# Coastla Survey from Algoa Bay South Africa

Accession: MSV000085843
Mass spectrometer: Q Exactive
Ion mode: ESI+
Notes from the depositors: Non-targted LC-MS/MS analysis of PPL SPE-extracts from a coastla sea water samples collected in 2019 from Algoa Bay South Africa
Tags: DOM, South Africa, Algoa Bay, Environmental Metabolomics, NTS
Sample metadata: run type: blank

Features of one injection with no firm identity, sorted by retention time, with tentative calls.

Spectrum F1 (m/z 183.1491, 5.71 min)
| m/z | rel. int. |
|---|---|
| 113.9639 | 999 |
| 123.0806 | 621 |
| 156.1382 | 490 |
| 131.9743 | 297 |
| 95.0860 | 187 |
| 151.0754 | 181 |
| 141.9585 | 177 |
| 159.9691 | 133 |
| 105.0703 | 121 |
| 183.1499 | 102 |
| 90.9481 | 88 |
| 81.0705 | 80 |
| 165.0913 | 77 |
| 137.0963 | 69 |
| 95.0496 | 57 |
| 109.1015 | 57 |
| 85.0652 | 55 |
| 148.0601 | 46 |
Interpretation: Likely formula C10H18N2O ([M+H]+, ion C10H19N2O+). Much of the strong signal is not assigned to this ion.

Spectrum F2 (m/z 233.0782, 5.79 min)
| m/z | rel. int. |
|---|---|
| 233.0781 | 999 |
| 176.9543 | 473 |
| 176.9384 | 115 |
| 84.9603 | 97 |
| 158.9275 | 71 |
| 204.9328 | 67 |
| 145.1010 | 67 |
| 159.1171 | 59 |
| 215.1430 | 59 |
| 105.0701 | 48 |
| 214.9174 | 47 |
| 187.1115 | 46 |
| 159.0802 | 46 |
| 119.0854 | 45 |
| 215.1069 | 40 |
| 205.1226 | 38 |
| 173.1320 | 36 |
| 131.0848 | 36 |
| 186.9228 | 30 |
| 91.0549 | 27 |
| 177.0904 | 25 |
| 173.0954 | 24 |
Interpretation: Ion formula probably C11H14NaO4+. This scan alone may not settle the call.

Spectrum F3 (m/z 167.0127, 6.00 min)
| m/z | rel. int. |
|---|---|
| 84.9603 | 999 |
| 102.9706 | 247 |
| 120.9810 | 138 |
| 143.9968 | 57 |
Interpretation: Likely inorganic or metal-containing ion.
